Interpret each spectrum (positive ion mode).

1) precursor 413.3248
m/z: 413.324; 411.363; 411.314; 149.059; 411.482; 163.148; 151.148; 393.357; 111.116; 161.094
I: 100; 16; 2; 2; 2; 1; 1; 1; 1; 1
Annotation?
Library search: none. No formula scored well. Fragments with one fitting formula: 163.148 C12H19+, 151.148 C11H19+. Elutes at 7.1 min.

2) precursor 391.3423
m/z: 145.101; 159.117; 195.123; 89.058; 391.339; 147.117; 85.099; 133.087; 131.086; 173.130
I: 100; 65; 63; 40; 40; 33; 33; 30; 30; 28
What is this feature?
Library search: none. No formula scored well. Fragments with one fitting formula: 159.117 C12H15+, 147.117 C11H15+, 145.101 C11H13+. Elutes at 7.1 min.

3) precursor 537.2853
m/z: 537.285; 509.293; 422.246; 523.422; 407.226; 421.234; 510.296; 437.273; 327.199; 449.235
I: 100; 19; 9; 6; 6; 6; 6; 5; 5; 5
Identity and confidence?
Best ion formula, uncertain: C33H37N4O3+. This scan alone may not settle the call. Elutes at 7.1 min.

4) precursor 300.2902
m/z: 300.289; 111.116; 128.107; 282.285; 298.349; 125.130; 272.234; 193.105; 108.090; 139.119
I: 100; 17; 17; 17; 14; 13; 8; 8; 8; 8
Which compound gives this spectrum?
Best ion formula, uncertain: C18H38NO2+. Elutes at 7.1 min.

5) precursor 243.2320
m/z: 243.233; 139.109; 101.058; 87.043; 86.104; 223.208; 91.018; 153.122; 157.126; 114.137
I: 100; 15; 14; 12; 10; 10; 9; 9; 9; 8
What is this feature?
Best ion formula, uncertain: C15H31O2+. Elutes at 7.1 min.

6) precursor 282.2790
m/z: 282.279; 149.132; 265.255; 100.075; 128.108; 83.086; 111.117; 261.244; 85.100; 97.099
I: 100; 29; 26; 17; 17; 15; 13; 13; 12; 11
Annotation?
Likely the lipid FA 18:1 amide (C18H35NO, [M+H]+). Elutes at 7.1 min.

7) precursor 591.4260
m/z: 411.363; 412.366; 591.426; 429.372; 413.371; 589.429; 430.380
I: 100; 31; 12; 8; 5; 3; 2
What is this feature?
C35H59O7+; most likely C35H58O7 as [M+H]+. No structure assigned. Elutes at 7.1 min.

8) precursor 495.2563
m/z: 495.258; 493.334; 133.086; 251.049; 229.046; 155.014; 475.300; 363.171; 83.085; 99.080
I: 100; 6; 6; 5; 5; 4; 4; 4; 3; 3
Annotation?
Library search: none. No formula scored well. Fragments with one fitting formula: 99.080 C6H11O+, 83.085 C6H11+. Elutes at 7.2 min.

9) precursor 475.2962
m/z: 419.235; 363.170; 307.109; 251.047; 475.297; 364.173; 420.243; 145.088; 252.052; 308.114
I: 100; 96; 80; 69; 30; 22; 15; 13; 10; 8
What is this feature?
C28H44O4P+; most likely C28H43O4P as [M+H]+. No structure assigned. Elutes at 7.2 min.

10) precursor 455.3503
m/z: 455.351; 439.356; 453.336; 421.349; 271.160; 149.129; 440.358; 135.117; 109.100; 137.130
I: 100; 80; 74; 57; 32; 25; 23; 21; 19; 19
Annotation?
Ion formula C30H47O3+; adduct and structure open. This scan alone may not settle the call. Elutes at 7.2 min.

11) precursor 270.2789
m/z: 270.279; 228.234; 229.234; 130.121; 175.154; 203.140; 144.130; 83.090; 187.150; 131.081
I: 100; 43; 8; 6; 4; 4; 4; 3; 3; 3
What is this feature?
Ion formula C17H36NO+; adduct and structure open. Elutes at 7.2 min.

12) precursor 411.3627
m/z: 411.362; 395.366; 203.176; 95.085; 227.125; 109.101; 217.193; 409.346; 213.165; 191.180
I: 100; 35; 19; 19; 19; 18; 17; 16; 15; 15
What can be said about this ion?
Best ion formula, uncertain: C29H47O+. Elutes at 7.2 min.

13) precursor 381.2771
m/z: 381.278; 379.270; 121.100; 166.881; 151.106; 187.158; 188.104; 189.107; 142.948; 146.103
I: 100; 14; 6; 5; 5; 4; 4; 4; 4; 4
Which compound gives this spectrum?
Best ion formula, uncertain: C24H38NaO2+. Another ion of the same compound would help confirm this. Elutes at 7.3 min.

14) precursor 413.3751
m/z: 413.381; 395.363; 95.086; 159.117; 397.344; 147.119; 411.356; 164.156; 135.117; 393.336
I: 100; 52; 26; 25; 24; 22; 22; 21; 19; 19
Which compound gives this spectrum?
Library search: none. No formula scored well. Mass differences fit H2O to 395.363. Fragments with one fitting formula: 135.117 C10H15+. Elutes at 7.3 min.

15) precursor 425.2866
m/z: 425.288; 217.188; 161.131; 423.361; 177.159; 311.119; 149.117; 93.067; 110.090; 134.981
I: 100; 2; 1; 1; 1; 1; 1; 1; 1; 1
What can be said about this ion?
Best ion formula, uncertain: C22H42NaO6+. This scan alone may not settle the call. Elutes at 7.3 min.

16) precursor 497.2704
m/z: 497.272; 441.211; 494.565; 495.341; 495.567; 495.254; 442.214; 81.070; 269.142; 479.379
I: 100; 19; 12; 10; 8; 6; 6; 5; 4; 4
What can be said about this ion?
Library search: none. No formula scored well. Fragments with one fitting formula: 81.070 C6H9+. Elutes at 7.3 min.

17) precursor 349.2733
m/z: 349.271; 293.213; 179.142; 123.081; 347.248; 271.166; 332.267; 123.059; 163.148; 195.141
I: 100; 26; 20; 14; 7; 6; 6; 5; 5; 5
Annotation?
Best ion formula, uncertain: C22H37O3+. Elutes at 7.3 min.

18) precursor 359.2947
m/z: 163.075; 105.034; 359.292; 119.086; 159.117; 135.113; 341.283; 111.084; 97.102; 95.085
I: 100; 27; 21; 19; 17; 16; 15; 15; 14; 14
assignment: C10H11O2+; C7H5O+; precursor; C9H11+; C12H15+; -; C24H37O+ (H2O lost); -; -; C7H11+
Which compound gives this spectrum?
Best ion formula, uncertain: C24H39O2+. Confidence 0.89. Elutes at 7.3 min.

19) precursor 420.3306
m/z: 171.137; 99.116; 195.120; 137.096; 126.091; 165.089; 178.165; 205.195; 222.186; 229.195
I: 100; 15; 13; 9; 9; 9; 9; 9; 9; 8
assignment: C10H19O2+; C7H15+; -; C9H13O+; -; -; -; C15H25+; -; C17H25+
What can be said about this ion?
Tentatively Triethylene glycol bis(2-ethylhexanoate), CCCCC(CC)C(=O)OCCOCCOCCOC(=O)C(CC)CCCC or a related isomer (C22H42O6, [M+NH4]+). This scan alone may not settle the call. Confidence 0.51. Elutes at 7.3 min.
Candidates for C22H42O6 [M+NH4]+, with the chance of each: Triethylene glycol bis(2-ethylhexanoate), CCCCC(CC)C(=O)OCCOCCOCCOC(=O)C(CC)CCCC, p=0.11; not listed, p=0.89

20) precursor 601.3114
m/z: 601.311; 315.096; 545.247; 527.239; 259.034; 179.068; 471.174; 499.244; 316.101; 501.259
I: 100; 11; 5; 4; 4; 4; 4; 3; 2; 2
assignment: precursor; C12H21NaO6P+; C24H43NaO10P+ (C4H8 lost); -; C8H13NaO6P+; C8H12NaO3+; C20H33NaO9P+; C25H40O8P+; -; -
What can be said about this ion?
C28H51NaO10P+; most likely C28H51O10P as [M+Na]+. No structure assigned. Confidence 0.84. Elutes at 7.3 min.

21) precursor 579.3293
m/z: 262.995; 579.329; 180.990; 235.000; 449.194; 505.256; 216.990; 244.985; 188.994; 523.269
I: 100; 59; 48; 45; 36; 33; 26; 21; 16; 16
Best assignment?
Best ion formula, uncertain: C28H52O10P+. Elutes at 7.3 min.

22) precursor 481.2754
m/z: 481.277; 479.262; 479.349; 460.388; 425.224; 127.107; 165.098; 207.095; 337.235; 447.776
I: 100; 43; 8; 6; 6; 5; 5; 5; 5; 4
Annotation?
Best ion formula, uncertain: C24H42NaO8+. Another ion of the same compound would help confirm this. Elutes at 7.4 min.

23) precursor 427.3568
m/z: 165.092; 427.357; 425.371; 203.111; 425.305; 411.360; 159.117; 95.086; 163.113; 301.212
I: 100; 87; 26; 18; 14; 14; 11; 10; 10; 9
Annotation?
C29H47O2+; most likely C29H46O2 as [M+H]+. No structure assigned. Elutes at 7.4 min.

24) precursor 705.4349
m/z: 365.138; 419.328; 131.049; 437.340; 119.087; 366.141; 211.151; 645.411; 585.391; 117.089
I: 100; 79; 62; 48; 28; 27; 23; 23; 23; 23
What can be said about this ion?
Best ion formula, uncertain: C43H61O8+. Elutes at 7.4 min.

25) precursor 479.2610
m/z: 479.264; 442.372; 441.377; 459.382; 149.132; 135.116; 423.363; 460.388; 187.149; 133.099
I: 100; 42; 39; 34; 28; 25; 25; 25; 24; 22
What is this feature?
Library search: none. No formula scored well. Fragments with one fitting formula: 149.132 C11H17+. Elutes at 7.4 min.

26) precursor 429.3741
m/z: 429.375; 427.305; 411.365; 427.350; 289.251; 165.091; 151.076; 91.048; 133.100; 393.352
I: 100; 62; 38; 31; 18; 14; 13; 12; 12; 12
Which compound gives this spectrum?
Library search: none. No formula scored well. Mass differences fit 2 H2O to 393.352. Fragments with one fitting formula: 165.091 C10H13O2+. Elutes at 7.4 min.

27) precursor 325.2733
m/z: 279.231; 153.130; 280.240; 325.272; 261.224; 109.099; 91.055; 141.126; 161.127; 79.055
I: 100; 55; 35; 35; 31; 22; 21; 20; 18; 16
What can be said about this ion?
Ion formula C20H37O3+; adduct and structure open. Elutes at 7.5 min.

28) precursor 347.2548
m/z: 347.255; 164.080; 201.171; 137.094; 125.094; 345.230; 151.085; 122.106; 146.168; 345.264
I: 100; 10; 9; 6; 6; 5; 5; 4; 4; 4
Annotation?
Best ion formula, uncertain: C20H36NaO3+. Another ion of the same compound would help confirm this. Elutes at 7.5 min.

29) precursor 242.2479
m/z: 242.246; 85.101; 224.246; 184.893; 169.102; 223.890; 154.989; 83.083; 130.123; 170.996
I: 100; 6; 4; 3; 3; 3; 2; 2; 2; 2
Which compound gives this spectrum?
Best ion formula, uncertain: C15H32NO+. Elutes at 7.5 min.

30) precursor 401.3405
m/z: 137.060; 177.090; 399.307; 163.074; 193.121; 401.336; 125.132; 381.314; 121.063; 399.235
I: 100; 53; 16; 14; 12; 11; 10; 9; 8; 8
assignment: C8H9O2+; C11H13O2+; -; C10H11O2+; C12H17O2+; precursor; C9H17+; -; -; -
Best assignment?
C27H45O2+; most likely C27H44O2 as [M+H]+. No structure assigned. Confidence 0.77. Elutes at 7.5 min.
Candidates for C27H44O2 [M+H]+, with the chance of each: 2,8-dimethyl-2-(4,8,12-trimethyltridecyl)chromen-6-ol, Cc1cc(O)cc2c1OC(C)(CCCC(C)CCCC(C)CCCC(C)C)C=C2, p=0.20; CC(=CCCC1(C)CCc2cc(O)cc(C)c2O1)CCCC(C)CCCC(C)C, p=0.18; CC(=CCCC(C)CCCC1(C)CCc2cc(O)cc(C)c2O1)CCCC(C)C, p=0.18; CC(C)=CCCC(C)CCCC(C)CCCC1(C)CCc2cc(O)cc(C)c2O1, p=0.06; not listed, p=0.38

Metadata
Organism: Homo sapiens
Acquired on: maXis
Study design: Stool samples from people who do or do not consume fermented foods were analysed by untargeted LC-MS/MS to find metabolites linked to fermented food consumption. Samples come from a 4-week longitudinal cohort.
Sample metadata: material: feces
Dataset: Danone fermentation study
Repository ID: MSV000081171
